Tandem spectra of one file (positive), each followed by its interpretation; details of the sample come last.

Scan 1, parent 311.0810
+++ (20-100%): m/z 108.0445 [C6H6NO+],156.0112 [C6H6NO2S+],156.0766 [C6H10N3O2+]
++ (5-20%): m/z 141.0520,154.0630,155.0681,157.0777,173.0595,218.0222 [C6H8N3O4S+ loss of C6H7N],230.0807,245.1018 [C12H13N4O2+ loss of H2O2S],311.0795 [C12H15N4O4S+ (precursor)]
+ (0-5%): m/z 92.0494 [C6H6N+],109.0463,124.0521,125.0600,127.0512 [C5H7N2O2+],157.0126,157.0472,231.0836
What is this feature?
[M+H]+ of C12H14N4O4S, probably Sulfadimethoxine, COc1cc(NS(=O)(=O)c2ccc(N)cc2)nc(OC)n1. Class: Benzene and substituted derivatives. (p = 0.78). tR 315 s.
Chance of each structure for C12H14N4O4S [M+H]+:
  Sulfadimethoxine, COc1cc(NS(=O)(=O)c2ccc(N)cc2)nc(OC)n1: 0.78
  sulphamoprine, COc1cc(OC)nc(NS(=O)(=O)c2ccc(N)cc2)n1: 0.09
  Sulfadoxine, COc1ncnc(NS(=O)(=O)c2ccc(N)cc2)c1OC: 0.05
  something else: 0.08

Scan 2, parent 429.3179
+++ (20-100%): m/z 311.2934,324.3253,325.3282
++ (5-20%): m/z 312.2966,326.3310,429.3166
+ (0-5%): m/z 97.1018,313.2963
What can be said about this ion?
Ion formula C22H46NaO6+; adduct and structure open. Another ion of the same compound would help confirm this. tR 527 s.

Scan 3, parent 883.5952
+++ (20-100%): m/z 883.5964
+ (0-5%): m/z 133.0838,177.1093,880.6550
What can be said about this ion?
Ion formula probably C43H88NaO16+. Another ion of the same compound would help confirm this. tR 554 s.

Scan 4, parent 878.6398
+++ (20-100%): m/z 117.0924 [C6H13O2+],133.0856,177.1120,183.2104 [C13H27+],271.2601 [C17H35O2+],861.6166 [C43H89O16+ loss of NH3],878.6383 [C43H92NO16+ (precursor)]
++ (5-20%): m/z 127.1483 [C9H19+],131.0691 [C6H11O3+],134.0895,159.1023 [C8H15O3+],175.0972 [C8H15O4+],221.1371 [C10H21O5+],227.2358 [C15H31O+],265.1635 [C12H25O6+],272.2652,309.1884,315.2884 [C19H39O3+],353.2146,397.2387,529.3214,862.6182
What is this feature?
Ion formula probably C43H92NO16+. (p = 0.71). tR 554 s.
Chance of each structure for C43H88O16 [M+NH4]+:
  CCCCCCCCCCCCCOCCOCCOCCOCCOCCOCCOCCOCCOCCOCCOCCOCCOCCOCCOCCO: 0.42
  CC(C)CCCCCCCCCCOCCOCCOCCOCCOCCOCCOCCOCCOCCOCCOCCOCCOCCOCCOCCO: 0.07
  something else: 0.51

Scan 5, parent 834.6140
+++ (20-100%): m/z 133.0862,177.1112,183.2099 [C13H27+],221.1381 [C10H21O5+],271.2627 [C17H35O2+],315.2885 [C19H39O3+],817.5859 [C41H85O15+ loss of NH3],834.6130 [C41H88NO15+ (precursor)]
++ (5-20%): m/z 111.1174 [C8H15+],113.1325 [C8H17+],117.0906 [C6H13O2+],127.1466 [C9H19+],131.0694 [C6H11O3+],134.0906,161.1163 [C8H17O3+],175.0962 [C8H15O4+],219.1220 [C10H19O5+],222.1407,227.2344 [C15H31O+],265.1641 [C12H25O6+],309.1907 [C14H29O7+],353.2127,397.2426 [C18H37O9+],415.2523,635.3813 [C28H59O15+],818.5944,819.6026
+ (0-5%): m/z 89.0606 [C4H9O2+],135.1017 [C6H15O3+],141.1627 [C10H21+],178.1152,272.2636,316.2912,441.2703 [C20H41O10+],485.2902,636.3766 [C27H58NO15+]
What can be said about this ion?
Ion formula probably C41H88NO15+. (p = 0.56). tR 556 s.
Chance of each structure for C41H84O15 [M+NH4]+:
  CCCCCCCCCCCCCOCCOCCOCCOCCOCCOCCOCCOCCOCCOCCOCCOCCOCCOCCO: 0.33
  CC(C)CCCCCCCCCCOCCOCCOCCOCCOCCOCCOCCOCCOCCOCCOCCOCCOCCOCCO: 0.08
  something else: 0.59

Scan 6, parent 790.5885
+++ (20-100%): m/z 133.0857,177.1115,183.2100 [C13H27+],221.1388 [C10H21O5+],315.2868 [C19H39O3+],790.5872 [C39H84NO14+ (precursor)]
++ (5-20%): m/z 117.0920 [C6H13O2+],127.1477 [C9H19+],131.0700 [C6H11O3+],134.0890,161.1154 [C8H17O3+],175.0957 [C8H15O4+],178.1145,219.1238 [C10H19O5+],227.2364 [C15H31O+],265.1644 [C12H25O6+],271.2635 [C17H35O2+],309.1882,316.2920,353.2137,591.3585 [C26H55O14+],773.5616 [C39H81O14+ loss of NH3],774.5621 [C38H80NO14+ loss of CH4],775.5664
+ (0-5%): m/z 89.0617,111.1176,113.1322,135.1009 [C6H15O3+],141.1630,159.1041,205.1405,272.2690,397.2444 [C18H37O9+],441.2776,459.2764,729.5314
Identity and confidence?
Ion formula probably C39H84NO14+. (p = 0.67). tR 557 s.
Chance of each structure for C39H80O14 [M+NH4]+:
  CCCCCCCCCCCCCOCCOCCOCCOCCOCCOCCOCCOCCOCCOCCOCCOCCOCCO: 0.22
  CC(C)CCCCCCCCCCOCCOCCOCCOCCOCCOCCOCCOCCOCCOCCOCCOCCOCCO: 0.04
  something else: 0.74

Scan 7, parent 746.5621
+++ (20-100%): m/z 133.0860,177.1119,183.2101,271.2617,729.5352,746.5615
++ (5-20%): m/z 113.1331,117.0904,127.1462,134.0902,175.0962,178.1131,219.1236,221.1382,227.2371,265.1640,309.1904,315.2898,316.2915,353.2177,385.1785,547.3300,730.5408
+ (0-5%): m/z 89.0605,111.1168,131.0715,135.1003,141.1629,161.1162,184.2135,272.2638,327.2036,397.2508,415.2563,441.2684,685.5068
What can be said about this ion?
Losses from the precursor: NH3 to 729.5352. By mass alone: 127.1462 C9H19+, 113.1331 C8H17+. Candidate ion formulas, none certain: C44H76NO8+ (score 0.19, explains 94%); C41H81NO8P+ (score 0.08, explains 100%). tR 558 s.

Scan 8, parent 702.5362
+++ (20-100%): m/z 133.0862,177.1118,183.2095 [C13H27+],271.2612 [C17H35O2+],685.5076 [C35H73O12+ loss of NH3],702.5347 [C35H76NO12+ (precursor)]
++ (5-20%): m/z 117.0901 [C6H13O2+],127.1469 [C9H19+],134.0898,141.1644 [C10H21+],161.1154 [C8H17O3+],175.0955 [C8H15O4+],178.1156,221.1380 [C10H21O5+],227.2357 [C15H31O+],265.1660 [C12H25O6+],272.2657,309.1890 [C14H29O7+],315.2878 [C19H39O3+],503.3074 [C22H47O12+],686.5120 [C34H72NO12+ loss of CH4]
+ (0-5%): m/z 97.1036,111.1174,113.1312,131.0715 [C6H11O3+],135.1007 [C6H15O3+],184.0716,219.1222,283.1751,316.2902,353.2163,415.2491,459.2749,465.3780,504.3054 [C21H46NO12+],687.5093
Annotation?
Ion C35H76NO12+, likely [M+NH4]+ of C35H72O12; structure open. (p = 0.80). tR 560 s.
Chance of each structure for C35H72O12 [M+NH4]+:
  CCCCCCCCCCCCCOCCOCCOCCOCCOCCOCCOCCOCCOCCOCCOCCO: 0.32
  CC(C)CCCCCCCCCCOCCOCCOCCOCCOCCOCCOCCOCCOCCOCCOCCO: 0.04
  something else: 0.64

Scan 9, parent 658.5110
+++ (20-100%): m/z 133.0862,177.1121,641.4832 [C33H69O11+ loss of NH3]
++ (5-20%): m/z 117.0910 [C6H13O2+],134.0896,178.1147,183.2109 [C13H27+],221.1376 [C10H21O5+],227.2350 [C15H31O+],265.1638 [C12H25O6+],271.2620 [C17H35O2+],309.1883,315.2887 [C19H39O3+],459.2783 [C20H43O11+],642.4859,658.5082 [C33H72NO11+ (precursor)]
+ (0-5%): m/z 97.1020,111.1168,113.1314,127.1470 [C9H19+],135.0994,141.1652,161.1173,175.0968 [C8H15O4+],184.2134,223.1528,239.1507,272.2642,283.1747,310.1943,316.2881,327.2001,353.2108,415.2548,460.2781 [C19H42NO11+],465.3809
Which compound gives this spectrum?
Tentatively C13-Alcohol-10-ethoxylate, CCCCCCCCCCCCCOCCOCCOCCOCCOCCOCCOCCOCCOCCOCCO or a related isomer (C33H68O11, [M+NH4]+). (p = 0.52). tR 563 s.
Chance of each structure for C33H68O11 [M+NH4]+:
  C13-Alcohol-10-ethoxylate, CCCCCCCCCCCCCOCCOCCOCCOCCOCCOCCOCCOCCOCCOCCO: 0.41
  CC(C)CCCCCCCCCCOCCOCCOCCOCCOCCOCCOCCOCCOCCOCCO: 0.04
  something else: 0.55

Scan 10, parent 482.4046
+++ (20-100%): m/z 133.0853,177.1111,283.1743 [C12H27O7+]
++ (5-20%): m/z 117.0896 [C6H13O2+],134.0901,145.0488 [C6H9O4+],151.0924,183.2110 [C13H27+],195.1234 [C8H19O5+],221.1377,227.2394 [C15H31O+],239.1477 [C10H23O6+],271.2582,284.1772,443.3105,465.3759 [C25H53O7+ loss of NH3],466.3796
+ (0-5%): m/z 113.1356
Identity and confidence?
Ion C25H56NO7+, likely [M+NH4]+ of C25H52O7; structure open. Class: Organooxygen compounds. (p = 0.87). tR 571 s.
Chance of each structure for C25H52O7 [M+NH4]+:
  CCCCCCCCCCCCCOCCOCCOCCOCCOCCOCCO: 0.24
  CCCCCCCCCCCC(C)OCCOCCOCCOCCOCCOCCO (in silico): 0.08
  something else: 0.68

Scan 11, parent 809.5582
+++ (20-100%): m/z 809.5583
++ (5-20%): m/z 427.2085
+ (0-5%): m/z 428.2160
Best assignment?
Ion C40H82NaO14+, likely [M+Na]+ of C40H82O14; structure open. Another ion of the same compound would help confirm this. (p = 0.84). tR 583 s.

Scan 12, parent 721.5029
+++ (20-100%): m/z 721.5073 [C36H74NaO12+ (precursor)]
++ (5-20%): m/z 188.1005,283.2609 [C18H35O2+]
Which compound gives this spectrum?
Ion C36H74NaO12+, likely [M+Na]+ of C36H74O12; structure open. Another ion of the same compound would help confirm this. (p = 0.76). tR 585 s.

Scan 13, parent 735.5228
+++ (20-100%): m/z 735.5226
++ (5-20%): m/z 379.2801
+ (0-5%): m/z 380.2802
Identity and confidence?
Ion C37H76NaO12+, likely [M+Na]+ of C37H76O12; structure open. Class: Organooxygen compounds. Another ion of the same compound would help confirm this. (p = 0.83). tR 599 s.

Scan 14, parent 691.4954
+++ (20-100%): m/z 691.4948 [C35H72NaO11+ (precursor)]
+ (0-5%): m/z 309.2749 [C18H38NaO2+],367.1867
Which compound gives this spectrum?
Ion C35H72NaO11+, likely [M+Na]+ of C35H72O11; structure open. This scan alone may not settle the call. (p = 0.75). tR 604 s.
Chance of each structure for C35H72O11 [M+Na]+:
  CCCCCCCCCCCCCCCOCCOCCOCCOCCOCCOCCOCCOCCOCCOCCO: 0.32
  CCCCCCCCCCCCCOCCOCCOCCOCCOCCOCCOCCOCCOCCOCCOCC: 0.06
  CCCCCCCCCCCCOCC(C)OCC(C)OCC(C)OCCOCCOCCOCCOCCOCCOCCO: 0.03
  something else: 0.59

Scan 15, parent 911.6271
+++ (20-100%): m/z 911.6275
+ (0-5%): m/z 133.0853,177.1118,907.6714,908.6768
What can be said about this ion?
Ion C45H92NaO16+, likely [M+Na]+ of C45H92O16; structure open. Another ion of the same compound would help confirm this. (p = 0.88). tR 605 s.

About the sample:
Organism listed for the study: Homo sapiens
Mass spectrometer: maXis
Run details: health: no asthma; material: child mattress dust
Dataset: Mattress Dust
Repository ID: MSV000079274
